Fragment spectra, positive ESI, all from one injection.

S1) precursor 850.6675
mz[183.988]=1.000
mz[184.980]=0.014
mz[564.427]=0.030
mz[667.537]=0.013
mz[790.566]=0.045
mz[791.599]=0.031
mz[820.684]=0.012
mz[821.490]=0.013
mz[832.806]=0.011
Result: Tentative composition C50H93NO7P+. A better scan would help confirm this. It comes off at 1383 s.

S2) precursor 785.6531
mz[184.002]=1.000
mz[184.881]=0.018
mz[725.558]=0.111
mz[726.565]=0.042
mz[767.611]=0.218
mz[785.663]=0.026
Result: Tentative composition C45H90N2O6P+. It comes off at 1354 s.

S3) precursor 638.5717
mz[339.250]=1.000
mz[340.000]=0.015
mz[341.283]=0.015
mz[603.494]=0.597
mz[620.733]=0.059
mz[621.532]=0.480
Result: Tentative composition C39H76NO5+. A better scan would help confirm this. It comes off at 1392 s.

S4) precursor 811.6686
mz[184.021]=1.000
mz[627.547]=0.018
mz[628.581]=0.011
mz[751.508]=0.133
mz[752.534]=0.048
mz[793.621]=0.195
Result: Tentative composition C47H92N2O6P+. A better scan would help confirm this. Much of the strong signal is not assigned to this ion. It comes off at 1349 s.

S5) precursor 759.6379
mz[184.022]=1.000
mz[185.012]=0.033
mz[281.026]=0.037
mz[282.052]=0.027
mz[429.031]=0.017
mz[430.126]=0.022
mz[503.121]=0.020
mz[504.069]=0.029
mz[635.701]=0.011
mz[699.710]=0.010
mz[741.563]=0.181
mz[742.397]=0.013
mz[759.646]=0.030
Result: The ion is C43H88N2O6P+. A better scan would help confirm this. Much of the strong signal is not assigned to this ion. It comes off at 1347 s.

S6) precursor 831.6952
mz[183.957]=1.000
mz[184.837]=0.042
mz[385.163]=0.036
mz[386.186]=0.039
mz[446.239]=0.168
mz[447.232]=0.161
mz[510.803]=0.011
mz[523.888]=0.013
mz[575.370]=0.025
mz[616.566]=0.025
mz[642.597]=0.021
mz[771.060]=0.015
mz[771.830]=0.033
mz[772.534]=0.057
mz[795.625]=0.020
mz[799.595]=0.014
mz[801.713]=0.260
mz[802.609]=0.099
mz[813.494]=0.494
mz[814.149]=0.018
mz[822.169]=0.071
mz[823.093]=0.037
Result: Tentative composition C47H96N2O7P+. A better scan would help confirm this. It comes off at 1366 s.

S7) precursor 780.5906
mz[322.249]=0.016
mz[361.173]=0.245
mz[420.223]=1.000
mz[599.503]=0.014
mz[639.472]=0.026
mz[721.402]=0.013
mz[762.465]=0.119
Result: Likely the lipid PE 40:3 (C45H84NO8P, [M+H-H2O]+). A better scan would help confirm this. Estimated probability 0.73. It comes off at 1380 s.

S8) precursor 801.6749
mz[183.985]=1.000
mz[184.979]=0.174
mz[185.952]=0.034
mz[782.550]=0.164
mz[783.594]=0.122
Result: Tentative composition C46H92N2O6P+. The selected precursor is its M+2 isotope peak. It comes off at 1377 s.

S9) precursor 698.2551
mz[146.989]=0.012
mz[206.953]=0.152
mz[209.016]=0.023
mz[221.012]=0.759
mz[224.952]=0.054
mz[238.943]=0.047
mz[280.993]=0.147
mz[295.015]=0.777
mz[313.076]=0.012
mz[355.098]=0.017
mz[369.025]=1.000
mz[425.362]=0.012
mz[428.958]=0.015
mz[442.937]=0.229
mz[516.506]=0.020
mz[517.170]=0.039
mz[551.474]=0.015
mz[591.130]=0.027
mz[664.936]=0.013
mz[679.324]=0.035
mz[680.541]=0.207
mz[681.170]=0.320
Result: Likely siloxane background ion. A better scan would help confirm this. Estimated probability 0.93. It comes off at 1381 s.

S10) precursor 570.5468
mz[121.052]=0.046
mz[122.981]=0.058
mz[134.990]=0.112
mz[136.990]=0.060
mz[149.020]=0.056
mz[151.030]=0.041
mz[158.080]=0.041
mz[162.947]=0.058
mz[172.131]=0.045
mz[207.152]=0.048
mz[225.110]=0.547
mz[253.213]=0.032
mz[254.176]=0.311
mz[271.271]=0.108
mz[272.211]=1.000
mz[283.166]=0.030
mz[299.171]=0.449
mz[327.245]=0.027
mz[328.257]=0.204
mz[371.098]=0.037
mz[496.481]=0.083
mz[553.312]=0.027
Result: Tentative composition C35H72NO4+. A better scan would help confirm this. It comes off at 1352 s.

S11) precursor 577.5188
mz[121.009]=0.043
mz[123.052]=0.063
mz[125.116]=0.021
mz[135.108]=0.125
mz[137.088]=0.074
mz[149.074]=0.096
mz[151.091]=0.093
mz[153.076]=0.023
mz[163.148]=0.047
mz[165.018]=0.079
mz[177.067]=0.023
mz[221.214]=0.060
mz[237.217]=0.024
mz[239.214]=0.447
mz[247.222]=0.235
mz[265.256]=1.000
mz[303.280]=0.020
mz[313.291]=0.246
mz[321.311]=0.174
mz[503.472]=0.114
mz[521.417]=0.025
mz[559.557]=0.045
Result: Tentative composition C37H69O4+. Much of the strong signal is not assigned to this ion. It comes off at 1386 s.

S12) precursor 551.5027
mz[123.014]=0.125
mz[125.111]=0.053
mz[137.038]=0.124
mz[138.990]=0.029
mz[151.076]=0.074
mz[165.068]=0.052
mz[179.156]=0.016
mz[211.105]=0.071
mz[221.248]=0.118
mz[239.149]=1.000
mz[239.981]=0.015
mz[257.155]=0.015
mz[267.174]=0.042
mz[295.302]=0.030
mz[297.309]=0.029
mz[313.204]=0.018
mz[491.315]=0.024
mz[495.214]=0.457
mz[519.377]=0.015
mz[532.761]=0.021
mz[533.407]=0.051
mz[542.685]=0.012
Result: The ion is C35H67O4+. A better scan would help confirm this. Much of the strong signal is not assigned to this ion. It comes off at 1385 s.

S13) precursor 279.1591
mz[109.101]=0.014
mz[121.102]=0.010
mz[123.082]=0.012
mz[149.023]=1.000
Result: Ion C16H23O4+, likely [M+H]+ of C16H22O4; structure open. Estimated probability 0.88. It comes off at 1347 s.
Chance of each structure for C16H22O4 [M+H]+: 0.32 Dibutyl phthalate, CCCCOC(=O)c1ccccc1C(=O)OCCCC; 0.05 Octyl hydrogen phthalate, CCCCCCCCOC(=O)c1ccccc1C(=O)O; 0.05 Diisobutyl phthalate, CC(C)COC(=O)c1ccccc1C(=O)OCC(C)C; 0.58 not listed
Peak formulas, by exact mass: 149.023 C8H5O3+

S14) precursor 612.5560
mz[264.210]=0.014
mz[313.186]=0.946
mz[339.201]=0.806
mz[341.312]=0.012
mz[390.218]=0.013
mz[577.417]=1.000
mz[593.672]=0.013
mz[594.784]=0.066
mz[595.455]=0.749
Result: The ion is C37H74NO5+. A better scan would help confirm this. Much of the strong signal is not assigned to this ion. It comes off at 1386 s.

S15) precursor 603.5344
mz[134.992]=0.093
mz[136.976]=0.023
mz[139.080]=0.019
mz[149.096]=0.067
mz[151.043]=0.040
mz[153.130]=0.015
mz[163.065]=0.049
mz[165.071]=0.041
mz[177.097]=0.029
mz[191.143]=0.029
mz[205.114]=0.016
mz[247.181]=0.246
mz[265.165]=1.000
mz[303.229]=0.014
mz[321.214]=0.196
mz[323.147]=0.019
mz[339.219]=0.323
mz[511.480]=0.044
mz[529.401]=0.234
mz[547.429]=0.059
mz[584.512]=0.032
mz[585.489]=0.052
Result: The ion is C39H71O4+. A better scan would help confirm this. Much of the strong signal is not assigned to this ion. It comes off at 1394 s.

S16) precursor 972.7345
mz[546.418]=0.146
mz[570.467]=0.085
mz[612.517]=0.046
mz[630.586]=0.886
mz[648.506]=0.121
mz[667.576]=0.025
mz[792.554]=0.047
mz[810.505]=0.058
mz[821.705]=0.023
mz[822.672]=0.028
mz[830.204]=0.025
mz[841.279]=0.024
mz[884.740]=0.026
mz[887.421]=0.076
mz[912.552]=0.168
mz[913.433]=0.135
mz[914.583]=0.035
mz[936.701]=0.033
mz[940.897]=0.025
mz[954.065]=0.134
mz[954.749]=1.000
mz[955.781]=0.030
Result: Tentative composition C54H102NO13+. A better scan would help confirm this. It comes off at 1375 s.

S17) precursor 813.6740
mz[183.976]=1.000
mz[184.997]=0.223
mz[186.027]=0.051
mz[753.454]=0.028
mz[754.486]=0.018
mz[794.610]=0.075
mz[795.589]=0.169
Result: Tentative composition C47H92N2O6P+. The selected precursor is its M+2 isotope peak. It comes off at 1338 s.

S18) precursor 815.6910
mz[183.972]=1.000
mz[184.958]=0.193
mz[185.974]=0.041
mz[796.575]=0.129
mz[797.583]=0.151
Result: Tentative composition C47H94N2O6P+. The selected precursor is its M+2 isotope peak. It comes off at 1387 s.

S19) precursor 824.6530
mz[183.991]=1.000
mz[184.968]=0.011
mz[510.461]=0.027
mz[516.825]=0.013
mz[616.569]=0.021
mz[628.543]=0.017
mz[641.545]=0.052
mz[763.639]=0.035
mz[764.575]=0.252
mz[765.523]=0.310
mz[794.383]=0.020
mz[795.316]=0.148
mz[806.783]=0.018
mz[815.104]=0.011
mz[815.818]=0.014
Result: Tentative composition C48H91NO7P+. A better scan would help confirm this. Estimated probability 0.79. It comes off at 1359 s.
Peak formulas, by exact mass: 183.991 C7H5O4P+•

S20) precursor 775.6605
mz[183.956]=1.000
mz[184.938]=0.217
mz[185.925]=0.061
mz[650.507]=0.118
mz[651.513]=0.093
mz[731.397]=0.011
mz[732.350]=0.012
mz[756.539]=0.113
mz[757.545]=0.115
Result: Tentative composition C44H90N2O6P+. The selected precursor is its M+2 isotope peak. It comes off at 1362 s.

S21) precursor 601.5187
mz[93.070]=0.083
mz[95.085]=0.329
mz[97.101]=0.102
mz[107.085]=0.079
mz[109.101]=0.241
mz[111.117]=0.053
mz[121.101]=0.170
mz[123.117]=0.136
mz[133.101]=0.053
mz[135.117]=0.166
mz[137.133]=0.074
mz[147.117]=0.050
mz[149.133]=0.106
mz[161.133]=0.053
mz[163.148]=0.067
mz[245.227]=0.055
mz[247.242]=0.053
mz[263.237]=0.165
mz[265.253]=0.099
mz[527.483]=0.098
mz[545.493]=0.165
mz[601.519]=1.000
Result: Tentative composition C39H69O4+. Estimated probability 0.85. It comes off at 1338 s.
Peak formulas, by exact mass: 93.070 C7H9+; 95.085 C7H11+; 97.101 C7H13+; 107.085 C8H11+; 109.101 C8H13+; 111.117 C8H15+; 121.101 C9H13+; 123.117 C9H15+; 133.101 C10H13+; 135.117 C10H15+; 137.133 C10H17+; 147.117 C11H15+; 149.133 C11H17+; 161.133 C12H17+; 163.148 C12H19+; 245.227 C18H29+; 247.242 C18H31+; 263.237 C18H31O+; 265.253 C18H33O+; 527.483 C36H63O2+; 545.493 C36H65O3+; 601.519 precursor

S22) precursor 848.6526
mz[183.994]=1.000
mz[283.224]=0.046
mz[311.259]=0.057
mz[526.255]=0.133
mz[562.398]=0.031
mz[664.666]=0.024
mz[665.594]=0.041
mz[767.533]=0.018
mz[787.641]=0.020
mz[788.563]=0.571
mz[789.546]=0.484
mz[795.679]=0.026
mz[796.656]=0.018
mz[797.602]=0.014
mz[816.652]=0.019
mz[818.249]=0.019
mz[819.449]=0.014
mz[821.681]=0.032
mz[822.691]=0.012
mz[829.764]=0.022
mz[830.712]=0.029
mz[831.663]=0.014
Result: Tentative composition C50H91NO7P+. A better scan would help confirm this. Much of the strong signal is not assigned to this ion. It comes off at 1365 s.

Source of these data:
Acquired on: LTQ Velos ETD
Method: LC-MS/MS lipidomics positive mode
Run type: pooled QC
Data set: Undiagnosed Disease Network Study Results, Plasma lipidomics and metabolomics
